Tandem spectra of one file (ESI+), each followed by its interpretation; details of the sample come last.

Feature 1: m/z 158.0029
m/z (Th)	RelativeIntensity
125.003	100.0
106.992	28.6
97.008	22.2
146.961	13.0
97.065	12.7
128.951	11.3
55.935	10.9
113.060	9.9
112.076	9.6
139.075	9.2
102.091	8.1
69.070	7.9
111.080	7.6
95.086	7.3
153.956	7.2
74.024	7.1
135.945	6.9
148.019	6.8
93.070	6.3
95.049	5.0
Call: Not annotated. Retention time: 2.8 min.

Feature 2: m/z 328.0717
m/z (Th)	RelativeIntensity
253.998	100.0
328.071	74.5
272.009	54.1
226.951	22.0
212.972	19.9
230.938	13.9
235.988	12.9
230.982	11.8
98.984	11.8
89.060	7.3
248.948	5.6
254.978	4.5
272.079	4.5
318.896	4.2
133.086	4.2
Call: Probably not a sample metabolite as such: iron adduct ion, FeC12H20N2O5+. Confidence 0.50. Retention time: 2.8 min.

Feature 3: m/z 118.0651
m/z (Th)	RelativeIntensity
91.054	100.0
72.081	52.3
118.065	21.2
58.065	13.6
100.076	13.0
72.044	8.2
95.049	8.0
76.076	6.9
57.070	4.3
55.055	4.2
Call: Precursor loses HCN to 91.054. Tentative composition C8H8N+. Confidence 0.75. Retention time: 2.9 min.

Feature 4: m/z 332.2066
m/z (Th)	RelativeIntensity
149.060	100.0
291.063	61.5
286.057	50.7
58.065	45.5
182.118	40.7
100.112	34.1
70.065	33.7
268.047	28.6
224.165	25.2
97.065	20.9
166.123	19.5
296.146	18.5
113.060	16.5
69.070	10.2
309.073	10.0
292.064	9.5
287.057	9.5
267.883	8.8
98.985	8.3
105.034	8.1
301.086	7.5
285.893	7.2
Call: Tentative composition C16H30NO6+. A better scan would help confirm this. Confidence 0.78. Retention time: 2.9 min.

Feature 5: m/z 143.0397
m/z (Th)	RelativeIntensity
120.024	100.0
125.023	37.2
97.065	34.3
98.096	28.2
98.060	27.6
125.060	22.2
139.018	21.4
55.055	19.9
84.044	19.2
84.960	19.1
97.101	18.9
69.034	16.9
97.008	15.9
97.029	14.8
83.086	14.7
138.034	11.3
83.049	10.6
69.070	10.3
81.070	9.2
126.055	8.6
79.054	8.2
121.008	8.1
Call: Small ions: 98.060 C5H8NO+, 97.065 C6H9O+, 84.044 C4H6NO+, 83.049 C5H7O+, 69.034 C4H5O+. Retention time: 2.9 min.

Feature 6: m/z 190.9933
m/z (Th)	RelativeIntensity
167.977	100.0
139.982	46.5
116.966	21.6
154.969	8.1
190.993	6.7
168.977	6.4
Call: Likely inorganic or metal-containing ion. Confidence 0.80. Retention time: 2.9 min.

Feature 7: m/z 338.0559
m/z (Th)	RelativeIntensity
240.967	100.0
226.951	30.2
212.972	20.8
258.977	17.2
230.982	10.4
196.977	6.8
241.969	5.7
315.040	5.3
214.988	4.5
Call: Likely inorganic or metal-containing ion. Confidence 0.80. Retention time: 2.9 min.

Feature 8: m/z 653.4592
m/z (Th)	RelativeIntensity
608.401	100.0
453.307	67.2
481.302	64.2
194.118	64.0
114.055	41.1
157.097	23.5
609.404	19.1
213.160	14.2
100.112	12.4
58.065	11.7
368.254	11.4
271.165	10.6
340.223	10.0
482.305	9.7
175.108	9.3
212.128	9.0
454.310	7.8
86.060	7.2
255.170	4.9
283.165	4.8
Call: Precursor loses C2H7N to 608.401. Peaks explained: 608.401 C31H54N5O7+, 481.302 C24H41N4O6+, 453.307 C23H41N4O5+. Tentative composition C33H61N6O7+. Confidence 0.55. Retention time: 2.9 min.

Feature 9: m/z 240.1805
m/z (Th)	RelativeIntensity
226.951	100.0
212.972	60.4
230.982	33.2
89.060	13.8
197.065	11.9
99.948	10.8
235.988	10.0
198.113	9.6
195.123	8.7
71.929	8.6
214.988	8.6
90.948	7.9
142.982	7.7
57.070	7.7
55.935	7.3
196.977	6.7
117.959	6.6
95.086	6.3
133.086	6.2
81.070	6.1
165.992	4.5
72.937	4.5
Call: Tentative composition C10H26NO5+. A better scan would help confirm this. Much of the strong signal is not assigned to this ion. Retention time: 2.9 min.

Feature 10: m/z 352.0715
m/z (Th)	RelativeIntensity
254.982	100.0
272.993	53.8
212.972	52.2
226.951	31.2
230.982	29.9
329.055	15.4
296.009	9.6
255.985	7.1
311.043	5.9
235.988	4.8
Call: Probably not a sample metabolite as such: iron adduct ion, FeC14H20N2O5+. Confidence 0.51. Retention time: 2.9 min.

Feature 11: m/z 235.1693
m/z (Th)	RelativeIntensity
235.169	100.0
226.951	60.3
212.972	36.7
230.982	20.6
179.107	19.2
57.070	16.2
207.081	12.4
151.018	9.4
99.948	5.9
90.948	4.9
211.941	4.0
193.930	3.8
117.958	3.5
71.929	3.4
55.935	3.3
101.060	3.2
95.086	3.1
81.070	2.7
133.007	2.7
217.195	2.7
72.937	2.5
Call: Precursor loses C4H8 to 179.107. Peaks explained: 179.107 C11H15O2+, 57.070 C4H9+. Tentative composition C15H23O2+. Retention time: 2.9 min.

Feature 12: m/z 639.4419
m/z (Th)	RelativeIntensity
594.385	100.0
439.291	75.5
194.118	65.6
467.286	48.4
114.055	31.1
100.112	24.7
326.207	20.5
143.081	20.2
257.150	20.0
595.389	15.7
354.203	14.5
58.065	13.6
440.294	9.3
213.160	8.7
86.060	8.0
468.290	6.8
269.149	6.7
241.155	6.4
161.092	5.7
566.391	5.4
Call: Precursor loses C2H7N to 594.385. Tentatively Homodestcardin, CCC(C)C1NC(=O)C2C(C)CCN2C(=O)C(CC(C)C)OC(=O)CCNC(=O)C(C)N(C)C(=O)C(C(C)CC)N(C)C1=O or a related isomer (C32H55N5O7, [M+NH4]+). Confidence 0.50. Retention time: 2.9 min.

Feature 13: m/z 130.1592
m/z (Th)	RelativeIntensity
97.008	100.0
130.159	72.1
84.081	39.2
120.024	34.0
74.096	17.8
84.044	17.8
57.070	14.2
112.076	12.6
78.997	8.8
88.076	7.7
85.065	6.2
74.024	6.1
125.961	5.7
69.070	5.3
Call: Precursor loses C4H8 to 74.096. Main product ions: 74.096 C4H12N+, 69.070 C5H9+, 57.070 C4H9+. Tentative composition C8H20N+. Much of the strong signal is not assigned to this ion. Retention time: 3.0 min.

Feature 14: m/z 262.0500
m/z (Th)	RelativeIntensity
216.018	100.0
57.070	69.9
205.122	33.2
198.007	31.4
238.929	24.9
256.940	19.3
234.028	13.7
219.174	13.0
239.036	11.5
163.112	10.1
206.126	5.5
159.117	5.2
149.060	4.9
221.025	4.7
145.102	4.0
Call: Small ions: 57.070 C4H9+. Retention time: 3.0 min.

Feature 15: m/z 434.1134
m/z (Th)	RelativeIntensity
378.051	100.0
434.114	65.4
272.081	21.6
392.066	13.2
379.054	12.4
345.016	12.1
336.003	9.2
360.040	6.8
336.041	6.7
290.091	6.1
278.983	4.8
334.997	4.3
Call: Precursor loses C3H6 to 392.066, C4H8 to 378.051. Retention time: 3.0 min.

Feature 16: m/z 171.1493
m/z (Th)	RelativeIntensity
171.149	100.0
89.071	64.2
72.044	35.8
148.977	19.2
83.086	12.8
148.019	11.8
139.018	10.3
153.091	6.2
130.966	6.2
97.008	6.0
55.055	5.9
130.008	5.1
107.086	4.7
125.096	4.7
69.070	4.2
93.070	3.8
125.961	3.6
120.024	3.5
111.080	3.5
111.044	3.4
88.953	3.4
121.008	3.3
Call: Assigned ions: 89.071 C3H9N2O+, 83.086 C6H11+, 72.044 C3H6NO+, 55.055 C4H7+. [M+H]+ of C9H18N2O; best candidate, uncertain: 3-Cyclohexyl-1,1-dimethylurea, CN(C)C(=O)NC1CCCCC1. Confidence 0.51. Retention time: 3.0 min.
Possible structures for C9H18N2O [M+H]+ (probability): 3-Cyclohexyl-1,1-dimethylurea, CN(C)C(=O)NC1CCCCC1, p=0.51 | none of these, p=0.49

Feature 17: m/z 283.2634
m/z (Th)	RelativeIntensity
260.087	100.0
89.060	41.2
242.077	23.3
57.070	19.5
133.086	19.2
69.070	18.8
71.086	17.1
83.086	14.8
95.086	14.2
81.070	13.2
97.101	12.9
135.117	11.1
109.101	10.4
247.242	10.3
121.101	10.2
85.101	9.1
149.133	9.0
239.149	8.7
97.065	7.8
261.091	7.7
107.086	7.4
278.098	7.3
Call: Precursor loses 2 H2O to 247.242. Fragments: 95.086 C7H11+, 83.086 C6H11+, 81.070 C6H9+, 71.086 C5H11+, 69.070 C5H9+, 57.070 C4H9+. Composition C18H35O2+; not identified further. Confidence 1.00. Retention time: 3.0 min.

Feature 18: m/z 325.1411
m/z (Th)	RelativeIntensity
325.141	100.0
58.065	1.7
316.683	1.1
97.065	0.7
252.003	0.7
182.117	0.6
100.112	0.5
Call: Composition C18H22NaO4+; not identified further. Another ion of the same compound would help confirm this. Retention time: 3.0 min.

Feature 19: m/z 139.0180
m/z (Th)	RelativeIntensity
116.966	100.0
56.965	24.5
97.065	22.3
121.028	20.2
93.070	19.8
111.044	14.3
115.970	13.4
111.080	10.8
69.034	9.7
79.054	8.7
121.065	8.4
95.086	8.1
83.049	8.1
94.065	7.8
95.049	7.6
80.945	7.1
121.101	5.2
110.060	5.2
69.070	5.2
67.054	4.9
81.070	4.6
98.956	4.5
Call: Not annotated. Retention time: 3.0 min.

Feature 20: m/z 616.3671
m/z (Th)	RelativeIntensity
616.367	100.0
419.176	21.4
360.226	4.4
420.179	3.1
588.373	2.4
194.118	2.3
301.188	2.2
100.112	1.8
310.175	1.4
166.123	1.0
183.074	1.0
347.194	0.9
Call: Precursor loses CO to 588.373. Fragment formulas: 588.373 C29H51N5NaO6+, 360.226 C18H31N3NaO3+, 194.118 C11H16NO2+. Ion C30H51N5NaO7+, likely [M+Na]+ of C30H51N5O7; structure open. Retention time: 3.0 min.

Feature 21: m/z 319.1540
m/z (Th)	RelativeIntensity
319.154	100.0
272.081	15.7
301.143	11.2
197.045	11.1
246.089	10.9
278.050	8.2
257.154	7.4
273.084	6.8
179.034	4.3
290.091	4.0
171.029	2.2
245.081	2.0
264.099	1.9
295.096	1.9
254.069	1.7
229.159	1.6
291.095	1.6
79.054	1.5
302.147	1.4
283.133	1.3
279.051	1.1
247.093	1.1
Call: Precursor loses H2O to 301.143. Peaks explained: 301.143 C18H21O4+, 257.154 C17H21O2+, 197.045 C9H9O5+. Ion C18H23O5+, likely [M+H]+ of C18H22O5; structure open. Confidence 0.80. Retention time: 3.0 min.

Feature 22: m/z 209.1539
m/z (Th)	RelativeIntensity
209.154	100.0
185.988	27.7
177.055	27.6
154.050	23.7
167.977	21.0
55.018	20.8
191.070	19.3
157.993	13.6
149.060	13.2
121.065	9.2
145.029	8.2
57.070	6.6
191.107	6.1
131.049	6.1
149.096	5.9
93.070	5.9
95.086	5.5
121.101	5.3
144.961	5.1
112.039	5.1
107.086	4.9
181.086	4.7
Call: Fragments: 121.065 C8H9O+, 57.070 C4H9+, 55.018 C3H3O+. Ion C13H21O2+, likely [M+H]+ of C13H20O2; structure open. Retention time: 3.0 min.

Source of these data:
Mass spectrometer: Q Exactive
Preparation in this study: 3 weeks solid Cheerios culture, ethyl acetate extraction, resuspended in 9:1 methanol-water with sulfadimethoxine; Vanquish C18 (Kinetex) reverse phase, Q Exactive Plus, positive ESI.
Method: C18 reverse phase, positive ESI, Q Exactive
Run type: pooled QC
Data set: Chemical and Genetic Fungal Diversity
Keywords: LCMS, ALTERNARIA
